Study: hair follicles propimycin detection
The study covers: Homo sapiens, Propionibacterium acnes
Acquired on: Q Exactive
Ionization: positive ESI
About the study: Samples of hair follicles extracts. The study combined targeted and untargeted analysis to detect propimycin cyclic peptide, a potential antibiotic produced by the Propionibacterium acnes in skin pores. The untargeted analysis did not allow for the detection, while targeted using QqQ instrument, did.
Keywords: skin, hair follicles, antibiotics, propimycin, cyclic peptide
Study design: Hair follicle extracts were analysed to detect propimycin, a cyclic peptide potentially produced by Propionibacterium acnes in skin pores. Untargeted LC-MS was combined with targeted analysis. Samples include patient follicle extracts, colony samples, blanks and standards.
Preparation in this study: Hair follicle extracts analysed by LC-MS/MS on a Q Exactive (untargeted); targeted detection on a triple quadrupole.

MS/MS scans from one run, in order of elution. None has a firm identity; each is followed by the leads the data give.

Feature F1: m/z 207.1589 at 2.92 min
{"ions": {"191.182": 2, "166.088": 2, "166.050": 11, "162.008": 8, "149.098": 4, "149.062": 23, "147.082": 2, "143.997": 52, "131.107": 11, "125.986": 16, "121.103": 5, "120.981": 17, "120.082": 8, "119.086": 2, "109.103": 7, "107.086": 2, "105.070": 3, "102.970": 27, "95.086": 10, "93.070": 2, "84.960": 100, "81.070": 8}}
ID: Ion formula probably C10H23O4+. Some main peaks are unassigned, so the spectrum may be mixed.

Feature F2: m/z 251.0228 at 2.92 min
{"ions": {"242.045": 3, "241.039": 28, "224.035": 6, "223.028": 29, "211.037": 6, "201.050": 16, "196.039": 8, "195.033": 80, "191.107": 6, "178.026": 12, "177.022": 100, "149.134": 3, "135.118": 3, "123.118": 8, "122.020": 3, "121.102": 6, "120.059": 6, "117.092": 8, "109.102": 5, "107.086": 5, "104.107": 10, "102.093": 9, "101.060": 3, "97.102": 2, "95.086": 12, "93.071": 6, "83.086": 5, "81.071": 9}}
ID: Likely calcium adduct ion: CaC10H11O5+.

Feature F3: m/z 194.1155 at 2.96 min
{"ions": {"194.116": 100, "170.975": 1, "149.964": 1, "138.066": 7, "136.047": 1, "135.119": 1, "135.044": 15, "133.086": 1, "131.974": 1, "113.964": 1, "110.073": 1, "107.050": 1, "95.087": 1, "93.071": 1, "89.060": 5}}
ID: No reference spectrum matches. Formula: undetermined. By mass alone: 89.060 C4H9O2+. Possible markers: 89.060 (polyethylene glycol unit).

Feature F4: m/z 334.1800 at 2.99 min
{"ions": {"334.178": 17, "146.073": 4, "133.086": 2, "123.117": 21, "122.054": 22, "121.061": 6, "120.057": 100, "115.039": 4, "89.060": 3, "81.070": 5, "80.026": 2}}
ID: C16H29ClNO4+; most likely C16H28ClNO4 as [M+H]+. No structure assigned.
Candidates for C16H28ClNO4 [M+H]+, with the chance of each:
- CC1(C)CC(OC(=O)CCCC(=O)O)CC(C)(C)N1CCCl (in silico): 0.14
- none of these: 0.86
Fragment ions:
- 81.070 C6H9+
- 115.039 C5H7O3+
- 120.057 C5H11ClN+
- 334.178 C16H29ClNO4+ (precursor)

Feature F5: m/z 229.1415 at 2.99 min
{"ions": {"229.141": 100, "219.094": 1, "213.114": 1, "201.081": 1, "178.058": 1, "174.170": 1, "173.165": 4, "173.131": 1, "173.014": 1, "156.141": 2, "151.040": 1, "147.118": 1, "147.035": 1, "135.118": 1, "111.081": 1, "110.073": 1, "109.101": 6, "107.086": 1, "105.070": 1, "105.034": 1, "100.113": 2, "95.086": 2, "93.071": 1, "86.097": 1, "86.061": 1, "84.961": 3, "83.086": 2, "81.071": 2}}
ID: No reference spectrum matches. Formula: undetermined. By mass alone: 100.113 C6H14N+, 86.097 C5H12N+. Possible markers: 86.097 (leucine or isoleucine immonium).

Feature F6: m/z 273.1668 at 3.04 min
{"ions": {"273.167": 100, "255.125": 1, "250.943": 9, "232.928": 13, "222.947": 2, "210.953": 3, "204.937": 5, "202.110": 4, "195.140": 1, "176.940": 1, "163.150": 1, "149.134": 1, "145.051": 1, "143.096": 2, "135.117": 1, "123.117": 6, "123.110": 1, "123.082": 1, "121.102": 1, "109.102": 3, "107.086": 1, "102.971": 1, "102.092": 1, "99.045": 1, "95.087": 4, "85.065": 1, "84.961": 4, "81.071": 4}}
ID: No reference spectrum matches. Formula: undetermined. By mass alone: 107.086 C8H11+, 95.087 C7H11+, 81.071 C6H9+.

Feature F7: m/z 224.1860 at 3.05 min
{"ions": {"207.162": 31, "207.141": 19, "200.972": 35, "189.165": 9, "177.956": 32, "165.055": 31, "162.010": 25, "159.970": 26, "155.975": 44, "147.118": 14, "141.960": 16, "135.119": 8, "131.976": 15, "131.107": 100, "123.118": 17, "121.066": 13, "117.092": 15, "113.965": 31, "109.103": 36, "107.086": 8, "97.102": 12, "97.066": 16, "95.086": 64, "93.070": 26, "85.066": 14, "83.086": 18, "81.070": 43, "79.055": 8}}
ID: C10H26NO4+; most likely C10H22O4 as [M+NH4]+. No structure assigned.

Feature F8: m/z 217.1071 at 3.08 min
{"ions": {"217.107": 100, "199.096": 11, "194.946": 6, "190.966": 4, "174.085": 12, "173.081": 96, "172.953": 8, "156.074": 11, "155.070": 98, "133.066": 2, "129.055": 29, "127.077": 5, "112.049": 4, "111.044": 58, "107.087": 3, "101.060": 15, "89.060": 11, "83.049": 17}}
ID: [M+H]+ of C10H16O5; best candidate, uncertain: Lactone G (AA-DEG), O=C1CCCCC(=O)OCCOCCO1.
Candidates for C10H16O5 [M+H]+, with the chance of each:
- Lactone G (AA-DEG), O=C1CCCCC(=O)OCCOCCO1: 0.63
- none of these: 0.37
Fragment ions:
- 83.049 C5H7O+ (loss of C5H10O4)
- 89.060 C4H9O2+ (loss of C6H8O3)
- 101.060 C5H9O2+ (loss of C5H8O3)
- 111.044 C6H7O2+ (loss of C4H10O3)
- 129.055 C6H9O3+ (loss of C4H8O2)
- 155.070 C8H11O3+ (loss of C2H6O2)
- 173.081 C8H13O4+ (loss of C2H4O)
- 199.096 C10H15O4+ (loss of H2O)
- 217.107 C10H17O5+ (precursor)

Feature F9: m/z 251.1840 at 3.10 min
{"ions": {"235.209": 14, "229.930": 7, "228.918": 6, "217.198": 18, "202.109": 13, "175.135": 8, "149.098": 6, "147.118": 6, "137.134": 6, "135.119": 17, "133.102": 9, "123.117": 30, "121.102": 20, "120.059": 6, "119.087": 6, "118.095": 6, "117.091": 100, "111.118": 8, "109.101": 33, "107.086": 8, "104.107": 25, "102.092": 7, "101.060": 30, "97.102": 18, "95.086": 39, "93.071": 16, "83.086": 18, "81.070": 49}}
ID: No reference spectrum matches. Formula: undetermined. By mass alone: 111.118 C8H15+, 109.101 C8H13+, 107.086 C8H11+, 104.107 C5H14NO+, 102.092 C5H12NO+, 97.102 C7H13+, 95.086 C7H11+, 83.086 C6H11+, 81.070 C6H9+. Possible markers: 104.107 (choline).

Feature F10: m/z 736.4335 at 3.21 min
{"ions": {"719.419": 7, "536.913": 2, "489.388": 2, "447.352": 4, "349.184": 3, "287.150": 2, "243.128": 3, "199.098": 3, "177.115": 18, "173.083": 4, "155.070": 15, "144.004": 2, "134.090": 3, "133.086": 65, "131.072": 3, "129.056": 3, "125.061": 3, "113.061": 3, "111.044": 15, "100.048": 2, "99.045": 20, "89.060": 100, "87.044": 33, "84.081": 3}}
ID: C32H66NO17+; most likely C32H62O17 as [M+NH4]+. No structure assigned.
Candidates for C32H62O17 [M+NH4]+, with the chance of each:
- OCCOCCOCCOCCOCCOCCOCCOC1COC2C(OCCOCCOCCOCCOCCOCCO)COC12 (in silico): 0.12
- none of these: 0.88
Fragment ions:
- 87.044 C4H7O2+
- 89.060 C4H9O2+
- 99.045 C5H7O2+
- 111.044 C6H7O2+
- 133.086 C6H13O3+
- 155.070 C8H11O3+
- 177.115 C11H15NO+•

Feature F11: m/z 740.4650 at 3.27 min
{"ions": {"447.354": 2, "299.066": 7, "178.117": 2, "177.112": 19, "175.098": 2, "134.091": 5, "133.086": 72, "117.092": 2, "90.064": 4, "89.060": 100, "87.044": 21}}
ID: [M+NH4]+ of C32H66O17, probably HO-PEG16-OH, OCCOCCOCCOCCOCCOCCOCCOCCOCCOCCOCCOCCOCCOCCOCCOCCO.
Candidates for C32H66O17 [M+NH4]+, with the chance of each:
- HO-PEG16-OH, OCCOCCOCCOCCOCCOCCOCCOCCOCCOCCOCCOCCOCCOCCOCCOCCO: 0.83
- none of these: 0.17
Fragment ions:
- 87.044 C4H7O2+
- 89.060 C4H9O2+
- 133.086 C6H13O3+
- 177.112 C8H17O4+

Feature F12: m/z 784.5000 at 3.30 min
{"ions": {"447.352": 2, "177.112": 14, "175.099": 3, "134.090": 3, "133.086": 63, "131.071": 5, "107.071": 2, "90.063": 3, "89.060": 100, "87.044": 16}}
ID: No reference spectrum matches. Formula: undetermined. By mass alone: 89.060 C4H9O2+, 87.044 C4H7O2+. Possible markers: 89.060 (polyethylene glycol unit).

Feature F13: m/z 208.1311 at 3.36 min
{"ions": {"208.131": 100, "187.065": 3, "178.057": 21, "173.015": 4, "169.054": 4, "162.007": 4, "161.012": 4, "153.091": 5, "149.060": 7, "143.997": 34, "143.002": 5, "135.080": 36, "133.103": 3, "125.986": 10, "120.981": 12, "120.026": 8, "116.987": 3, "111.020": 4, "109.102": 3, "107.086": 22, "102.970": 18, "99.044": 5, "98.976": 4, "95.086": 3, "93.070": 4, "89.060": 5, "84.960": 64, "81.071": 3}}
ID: The ion is C10H19NNaO2+. This ion alone may not settle the call.

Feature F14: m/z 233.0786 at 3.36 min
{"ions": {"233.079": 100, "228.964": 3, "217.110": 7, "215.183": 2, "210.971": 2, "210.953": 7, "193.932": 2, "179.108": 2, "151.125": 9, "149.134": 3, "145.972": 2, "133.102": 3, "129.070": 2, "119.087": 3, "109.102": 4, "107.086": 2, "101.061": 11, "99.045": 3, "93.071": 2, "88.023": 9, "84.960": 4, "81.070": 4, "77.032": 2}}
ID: Ion formula probably C11H14NaO4+. This ion alone may not settle the call.

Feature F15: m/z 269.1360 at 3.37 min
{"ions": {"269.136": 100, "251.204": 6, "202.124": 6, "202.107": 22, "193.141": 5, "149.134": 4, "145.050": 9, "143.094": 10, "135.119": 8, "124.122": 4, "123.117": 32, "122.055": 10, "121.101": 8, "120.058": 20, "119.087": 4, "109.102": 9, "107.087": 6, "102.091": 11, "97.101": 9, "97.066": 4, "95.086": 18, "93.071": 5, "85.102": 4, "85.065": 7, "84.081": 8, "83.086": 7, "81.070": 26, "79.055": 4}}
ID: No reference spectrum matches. Formula: undetermined. By mass alone: 97.101 C7H13+, 97.066 C6H9O+, 95.086 C7H11+, 93.071 C7H9+, 85.102 C6H13+, 85.065 C5H9O+, 84.081 C5H10N+, 83.086 C6H11+, 81.070 C6H9+, 79.055 C6H7+. Possible markers: 84.081 (lysine or pipecolate immonium).

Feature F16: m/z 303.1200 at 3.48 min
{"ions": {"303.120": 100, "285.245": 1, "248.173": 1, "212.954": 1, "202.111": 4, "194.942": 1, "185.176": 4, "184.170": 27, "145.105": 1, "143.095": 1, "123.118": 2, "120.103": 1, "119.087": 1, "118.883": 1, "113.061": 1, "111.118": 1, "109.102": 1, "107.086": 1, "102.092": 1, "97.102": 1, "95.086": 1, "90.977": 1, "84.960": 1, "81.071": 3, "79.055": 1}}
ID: The ion is C15H20NaO5+. This ion alone may not settle the call.

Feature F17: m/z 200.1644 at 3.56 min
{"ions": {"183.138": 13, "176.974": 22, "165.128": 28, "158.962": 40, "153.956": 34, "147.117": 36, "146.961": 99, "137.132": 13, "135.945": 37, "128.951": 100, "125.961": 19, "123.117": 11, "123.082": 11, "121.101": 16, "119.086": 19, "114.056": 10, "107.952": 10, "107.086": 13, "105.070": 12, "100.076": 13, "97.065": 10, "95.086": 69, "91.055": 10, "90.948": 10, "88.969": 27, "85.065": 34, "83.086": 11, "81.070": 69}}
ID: The ion is C11H22NO2+.

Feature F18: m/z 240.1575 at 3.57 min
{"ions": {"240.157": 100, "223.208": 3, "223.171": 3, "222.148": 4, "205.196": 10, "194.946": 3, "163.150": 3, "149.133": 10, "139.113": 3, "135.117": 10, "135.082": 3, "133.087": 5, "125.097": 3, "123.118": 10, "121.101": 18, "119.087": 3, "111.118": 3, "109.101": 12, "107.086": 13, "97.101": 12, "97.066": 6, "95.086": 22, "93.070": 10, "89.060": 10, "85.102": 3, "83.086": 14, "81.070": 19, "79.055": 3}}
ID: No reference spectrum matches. Formula: undetermined. By mass alone: 97.101 C7H13+, 95.086 C7H11+, 93.070 C7H9+, 89.060 C4H9O2+, 85.102 C6H13+, 83.086 C6H11+. Possible markers: 89.060 (polyethylene glycol unit).

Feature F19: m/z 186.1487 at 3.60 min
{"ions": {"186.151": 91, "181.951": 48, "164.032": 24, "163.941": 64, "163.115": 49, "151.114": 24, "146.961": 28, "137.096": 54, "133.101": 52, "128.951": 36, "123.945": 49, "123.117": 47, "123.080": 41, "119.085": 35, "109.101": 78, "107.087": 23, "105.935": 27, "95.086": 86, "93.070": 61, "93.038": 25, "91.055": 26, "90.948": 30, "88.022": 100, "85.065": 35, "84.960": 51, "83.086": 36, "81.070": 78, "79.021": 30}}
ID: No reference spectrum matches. Formula: undetermined. Precursor loses C3H9NO2 to 95.086. By mass alone: 109.101 C8H13+, 95.086 C7H11+, 83.086 C6H11+, 81.070 C6H9+.
